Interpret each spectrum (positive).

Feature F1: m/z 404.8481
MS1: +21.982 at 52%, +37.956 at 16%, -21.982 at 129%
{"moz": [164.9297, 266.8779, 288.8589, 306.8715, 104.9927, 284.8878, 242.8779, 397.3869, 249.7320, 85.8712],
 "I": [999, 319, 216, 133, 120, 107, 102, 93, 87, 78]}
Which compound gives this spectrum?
Likely inorganic or metal-containing ion. Estimated probability 0.80. It comes off at 1.3 min. Collision energy 30.

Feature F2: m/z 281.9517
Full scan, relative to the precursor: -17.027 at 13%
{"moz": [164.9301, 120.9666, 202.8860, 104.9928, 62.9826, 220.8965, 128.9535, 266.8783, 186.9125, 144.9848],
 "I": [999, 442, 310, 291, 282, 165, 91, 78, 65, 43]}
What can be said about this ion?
Likely inorganic or metal-containing ion. Estimated probability 0.80. It comes off at 1.2 min. Collision energy 30.

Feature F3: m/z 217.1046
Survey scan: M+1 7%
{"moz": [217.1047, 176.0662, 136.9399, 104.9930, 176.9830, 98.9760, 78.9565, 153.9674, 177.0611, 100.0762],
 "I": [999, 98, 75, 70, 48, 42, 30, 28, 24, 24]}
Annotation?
Fragments with one fitting formula: 100.0762 C5H10NO+. It comes off at 1.1 min. Collision energy 30.

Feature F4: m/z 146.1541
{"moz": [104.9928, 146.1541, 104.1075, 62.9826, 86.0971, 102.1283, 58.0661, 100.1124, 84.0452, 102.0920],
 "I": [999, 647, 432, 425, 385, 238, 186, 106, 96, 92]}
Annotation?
Tentative composition C8H20NO+. The spectrum may be mixed. It comes off at 1.2 min. Collision energy 30.

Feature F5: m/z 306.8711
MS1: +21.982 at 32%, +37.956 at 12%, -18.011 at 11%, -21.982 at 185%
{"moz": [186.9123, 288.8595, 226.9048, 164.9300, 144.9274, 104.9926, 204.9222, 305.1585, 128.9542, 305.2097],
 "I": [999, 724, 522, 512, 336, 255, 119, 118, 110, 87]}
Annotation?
Likely inorganic or metal-containing ion. Estimated probability 0.80. It comes off at 1.3 min. Collision energy 30.

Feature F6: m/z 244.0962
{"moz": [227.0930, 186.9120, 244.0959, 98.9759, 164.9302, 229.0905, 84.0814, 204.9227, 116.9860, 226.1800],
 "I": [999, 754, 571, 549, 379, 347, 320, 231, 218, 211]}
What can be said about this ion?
Fragments with one fitting formula: 84.0814 C5H10N+. The spectrum may be mixed. It comes off at 1.4 min. Collision energy 30.

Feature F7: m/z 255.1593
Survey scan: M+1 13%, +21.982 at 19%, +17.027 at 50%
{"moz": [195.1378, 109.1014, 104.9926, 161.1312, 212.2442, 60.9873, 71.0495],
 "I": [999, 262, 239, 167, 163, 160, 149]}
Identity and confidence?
Tentative composition C14H23O4+. A better scan would help confirm this. Estimated probability 0.79. It comes off at 1.4 min. Collision energy 30.
Assigned peaks: 195.1378: C12H19O2+ loss of C2H4O2; 109.1014: C8H13+; 71.0495: C4H7O+

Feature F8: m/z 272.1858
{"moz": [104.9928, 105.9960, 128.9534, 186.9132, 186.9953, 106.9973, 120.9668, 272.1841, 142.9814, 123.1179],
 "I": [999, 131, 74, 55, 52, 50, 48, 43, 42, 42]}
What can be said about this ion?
Tentative composition C14H26NO4+. This ion alone may not settle the call. Some main peaks are unassigned, so the spectrum may be mixed. The spectrum may be mixed. It comes off at 1.3 min. Collision energy 30.

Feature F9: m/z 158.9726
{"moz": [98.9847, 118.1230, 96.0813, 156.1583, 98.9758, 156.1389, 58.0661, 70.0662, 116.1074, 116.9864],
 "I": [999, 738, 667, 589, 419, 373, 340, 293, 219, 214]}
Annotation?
Unknown. The spectrum may be mixed. It comes off at 1.4 min. Collision energy 30.

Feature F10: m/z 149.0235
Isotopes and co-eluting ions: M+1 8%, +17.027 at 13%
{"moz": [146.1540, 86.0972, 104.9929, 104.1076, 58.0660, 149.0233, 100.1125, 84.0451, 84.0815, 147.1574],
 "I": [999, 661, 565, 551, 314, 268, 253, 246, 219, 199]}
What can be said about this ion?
Fragments with one fitting formula: 84.0451 C4H6NO+. It comes off at 1.3 min. Collision energy 30.

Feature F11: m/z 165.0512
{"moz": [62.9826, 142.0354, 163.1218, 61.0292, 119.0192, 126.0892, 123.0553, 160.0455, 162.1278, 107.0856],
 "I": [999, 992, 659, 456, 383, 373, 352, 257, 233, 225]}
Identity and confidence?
Likely magnesium adduct ion: MgC6H9N2O2+. A better scan would help confirm this. Estimated probability 0.92. The spectrum may be mixed. It comes off at 1.5 min. Collision energy 30.

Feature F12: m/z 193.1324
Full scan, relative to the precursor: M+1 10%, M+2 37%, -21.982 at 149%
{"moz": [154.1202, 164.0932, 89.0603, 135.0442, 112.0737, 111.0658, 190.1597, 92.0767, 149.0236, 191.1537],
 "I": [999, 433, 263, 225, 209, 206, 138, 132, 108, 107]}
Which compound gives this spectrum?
No annotation. It comes off at 1.4 min. Collision energy 30.

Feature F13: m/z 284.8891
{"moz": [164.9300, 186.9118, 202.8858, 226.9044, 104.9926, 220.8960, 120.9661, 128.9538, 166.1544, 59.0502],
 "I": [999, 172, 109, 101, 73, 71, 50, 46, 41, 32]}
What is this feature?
Likely inorganic or metal-containing ion. Estimated probability 0.80. The spectrum may be mixed. It comes off at 1.3 min. Collision energy 30.

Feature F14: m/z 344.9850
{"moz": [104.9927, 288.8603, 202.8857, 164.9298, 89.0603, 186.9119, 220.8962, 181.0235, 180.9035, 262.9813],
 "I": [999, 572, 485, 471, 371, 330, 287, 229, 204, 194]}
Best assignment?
Likely inorganic or metal-containing ion. Estimated probability 0.80. The spectrum may be mixed. It comes off at 1.2 min. Collision energy 30.

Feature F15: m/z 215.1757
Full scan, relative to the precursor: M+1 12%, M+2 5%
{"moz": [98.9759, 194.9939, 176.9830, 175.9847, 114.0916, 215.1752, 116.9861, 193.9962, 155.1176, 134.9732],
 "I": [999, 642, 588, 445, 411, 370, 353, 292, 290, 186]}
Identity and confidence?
Fragments with one fitting formula: 114.0916 C6H12NO+. It comes off at 1.5 min. Collision energy 30.

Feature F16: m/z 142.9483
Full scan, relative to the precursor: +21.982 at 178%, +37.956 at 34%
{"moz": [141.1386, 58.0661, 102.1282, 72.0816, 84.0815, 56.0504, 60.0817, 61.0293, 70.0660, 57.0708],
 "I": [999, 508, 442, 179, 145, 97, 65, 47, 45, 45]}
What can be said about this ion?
Unknown. It comes off at 1.5 min. Collision energy 30.

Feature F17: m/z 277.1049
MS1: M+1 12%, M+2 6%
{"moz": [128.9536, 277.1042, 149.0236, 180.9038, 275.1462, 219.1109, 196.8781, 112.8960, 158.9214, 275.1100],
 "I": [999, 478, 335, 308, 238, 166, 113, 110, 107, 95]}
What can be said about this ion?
No annotation. It comes off at 1.2 min. Collision energy 30.

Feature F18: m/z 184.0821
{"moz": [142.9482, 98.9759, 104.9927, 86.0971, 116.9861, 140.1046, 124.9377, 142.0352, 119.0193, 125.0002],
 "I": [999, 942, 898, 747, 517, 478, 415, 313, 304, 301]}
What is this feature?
Losses from the precursor: C3H6 to 142.0352. The spectrum may be mixed. It comes off at 1.4 min. Collision energy 30.

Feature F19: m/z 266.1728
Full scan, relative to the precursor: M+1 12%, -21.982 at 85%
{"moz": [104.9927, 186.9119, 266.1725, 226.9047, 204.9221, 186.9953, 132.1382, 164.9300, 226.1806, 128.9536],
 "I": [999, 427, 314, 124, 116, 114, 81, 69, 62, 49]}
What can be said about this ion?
Tentative composition C13H25NNaO3+. This ion alone may not settle the call. Some main peaks are unassigned, so the spectrum may be mixed. It comes off at 1.4 min. Collision energy 30.

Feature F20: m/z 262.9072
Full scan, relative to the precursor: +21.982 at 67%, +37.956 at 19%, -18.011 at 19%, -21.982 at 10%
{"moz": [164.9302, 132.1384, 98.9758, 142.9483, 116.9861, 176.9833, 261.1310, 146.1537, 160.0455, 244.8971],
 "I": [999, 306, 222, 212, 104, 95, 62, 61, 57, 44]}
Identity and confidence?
Likely inorganic or metal-containing ion. Estimated probability 0.80. It comes off at 1.5 min. Collision energy 30.

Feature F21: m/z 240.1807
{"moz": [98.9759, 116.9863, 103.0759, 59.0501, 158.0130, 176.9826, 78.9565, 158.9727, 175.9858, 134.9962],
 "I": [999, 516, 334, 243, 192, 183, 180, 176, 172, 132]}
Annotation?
Ion formula C10H26NO5+; adduct and structure open. Some main peaks are unassigned, so the spectrum may be mixed. The spectrum may be mixed. It comes off at 1.3 min. Collision energy 30.

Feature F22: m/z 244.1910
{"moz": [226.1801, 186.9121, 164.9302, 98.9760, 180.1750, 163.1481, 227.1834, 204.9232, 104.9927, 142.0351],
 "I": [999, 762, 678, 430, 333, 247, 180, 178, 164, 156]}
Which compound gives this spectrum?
Likely formula C13H25NO3 ([M+H]+, ion C13H26NO3+). Some main peaks are unassigned, so the spectrum may be mixed. The spectrum may be mixed. It comes off at 1.4 min. Collision energy 30.

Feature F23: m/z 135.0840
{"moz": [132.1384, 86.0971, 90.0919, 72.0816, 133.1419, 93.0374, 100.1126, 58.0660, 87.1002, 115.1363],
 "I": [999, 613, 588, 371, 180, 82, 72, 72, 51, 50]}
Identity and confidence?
No annotation. The spectrum may be mixed. It comes off at 1.3 min. Collision energy 30.

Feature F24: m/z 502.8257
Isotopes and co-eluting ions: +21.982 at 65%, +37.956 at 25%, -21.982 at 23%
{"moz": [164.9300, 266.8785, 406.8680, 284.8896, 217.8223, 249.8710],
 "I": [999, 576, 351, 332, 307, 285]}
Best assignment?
Likely inorganic or metal-containing ion. Estimated probability 0.65. It comes off at 1.5 min. Collision energy 30.

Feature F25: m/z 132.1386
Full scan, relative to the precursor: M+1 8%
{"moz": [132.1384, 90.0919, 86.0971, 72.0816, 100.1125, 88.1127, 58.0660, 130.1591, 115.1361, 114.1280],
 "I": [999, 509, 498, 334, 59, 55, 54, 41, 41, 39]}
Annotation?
Likely formula C7H17NO ([M+H]+, ion C7H18NO+). Estimated probability 0.78. It comes off at 1.5 min. Collision energy 30.
Structure candidates for C7H17NO [M+H]+, most likely first: N-methyl-N-propylpropan-1-amine oxide, CCC[N+](C)([O-])CCC (in silico), p=0.13; something else, p=0.87
Assigned peaks: 132.1384: C7H18NO+ precursor; 114.1280: C7H16N+ loss of H2O; 100.1125: C6H14N+ loss of CH4O; 90.0919: C4H12NO+ loss of C3H6; 88.1127: C5H14N+ loss of C2H4O; 86.0971: C5H12N+ loss of C2H6O; 72.0816: C4H10N+ loss of C3H8O; 58.0660: C3H8N+ loss of C4H10O

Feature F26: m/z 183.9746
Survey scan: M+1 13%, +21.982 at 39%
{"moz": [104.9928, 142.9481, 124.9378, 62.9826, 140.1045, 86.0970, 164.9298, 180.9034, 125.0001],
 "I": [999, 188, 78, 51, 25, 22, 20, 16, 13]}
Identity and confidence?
Likely salt cluster ion: C2H5NO4PNa2+. Estimated probability 0.95. It comes off at 1.1 min. Collision energy 30.

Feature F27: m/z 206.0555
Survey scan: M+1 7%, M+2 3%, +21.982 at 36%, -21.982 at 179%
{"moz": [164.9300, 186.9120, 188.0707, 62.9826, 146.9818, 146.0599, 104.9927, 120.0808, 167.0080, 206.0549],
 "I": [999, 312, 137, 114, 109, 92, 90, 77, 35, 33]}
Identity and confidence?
Tentative composition C5H14NNaO4P+. Some main peaks are unassigned, so the spectrum may be mixed. It comes off at 1.2 min. Collision energy 30.

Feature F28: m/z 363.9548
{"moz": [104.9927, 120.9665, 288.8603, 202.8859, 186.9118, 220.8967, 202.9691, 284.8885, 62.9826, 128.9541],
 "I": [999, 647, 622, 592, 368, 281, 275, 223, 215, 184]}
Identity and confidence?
Likely inorganic or metal-containing ion. Estimated probability 0.80. It comes off at 1.2 min. Collision energy 30.

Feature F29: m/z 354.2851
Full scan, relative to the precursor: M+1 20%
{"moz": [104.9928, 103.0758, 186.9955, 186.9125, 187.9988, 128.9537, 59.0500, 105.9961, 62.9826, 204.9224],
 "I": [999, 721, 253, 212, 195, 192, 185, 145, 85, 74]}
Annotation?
Ion formula C17H40NO6+; adduct and structure open. A better scan would help confirm this. Some main peaks are unassigned, so the spectrum may be mixed. It comes off at 1.2 min. Collision energy 30.

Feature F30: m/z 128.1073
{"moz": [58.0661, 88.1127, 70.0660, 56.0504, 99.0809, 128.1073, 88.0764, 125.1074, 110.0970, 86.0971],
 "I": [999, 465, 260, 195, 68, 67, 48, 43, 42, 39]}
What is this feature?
Likely formula C7H13NO ([M+H]+, ion C7H14NO+). Estimated probability 0.86. The spectrum may be mixed. It comes off at 1.5 min. Collision energy 30.
Assigned peaks: 128.1073: C7H14NO+ precursor; 110.0970: C7H12N+ loss of H2O; 99.0809: C6H11O+ loss of CH3N; 88.0764: C4H10NO+ loss of C3H4; 70.0660: C4H8N+ loss of C3H6O; 58.0661: C3H8N+ loss of C4H6O; 56.0504: C3H6N+ loss of C4H8O

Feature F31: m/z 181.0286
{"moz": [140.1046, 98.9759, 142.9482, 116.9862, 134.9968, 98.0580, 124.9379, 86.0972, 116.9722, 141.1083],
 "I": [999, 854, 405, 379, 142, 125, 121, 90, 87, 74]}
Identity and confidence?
Not annotated. The spectrum may be mixed. It comes off at 1.3 min. Collision energy 30.

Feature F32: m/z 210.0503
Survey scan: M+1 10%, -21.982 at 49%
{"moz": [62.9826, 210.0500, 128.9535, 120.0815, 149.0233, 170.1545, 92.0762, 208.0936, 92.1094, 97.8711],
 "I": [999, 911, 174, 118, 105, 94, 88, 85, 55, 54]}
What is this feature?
No annotation. It comes off at 1.2 min. Collision energy 30.

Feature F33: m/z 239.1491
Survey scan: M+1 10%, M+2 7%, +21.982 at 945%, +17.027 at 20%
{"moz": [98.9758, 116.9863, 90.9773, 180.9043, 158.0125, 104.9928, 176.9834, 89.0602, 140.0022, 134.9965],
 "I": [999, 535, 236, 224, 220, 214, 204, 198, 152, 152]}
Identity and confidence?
Tentative composition C10H23O6+. The call may need more than this one scan. Some main peaks are unassigned, so the spectrum may be mixed. It comes off at 1.2 min. Collision energy 30.

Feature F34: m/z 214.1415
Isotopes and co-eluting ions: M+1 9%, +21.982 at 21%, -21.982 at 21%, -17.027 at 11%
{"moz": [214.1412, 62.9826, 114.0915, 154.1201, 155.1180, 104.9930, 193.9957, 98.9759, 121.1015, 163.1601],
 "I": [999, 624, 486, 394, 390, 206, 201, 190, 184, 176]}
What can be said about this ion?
Tentative composition C9H21NNaO3+. This ion alone may not settle the call. It comes off at 1.2 min. Collision energy 30.

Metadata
Organism or sample type: Homo sapiens
MS platform: Thermo Q Exactive Orbitrap
Strain: mobilized peripheral blood CD34+ cells
Material: cultured cells
Sample: chromatography: Reversed phase; ACQUITY UPLC HSS T3 (150 x 2.1mm,1.8um); group: mPB-CD34+
Dataset: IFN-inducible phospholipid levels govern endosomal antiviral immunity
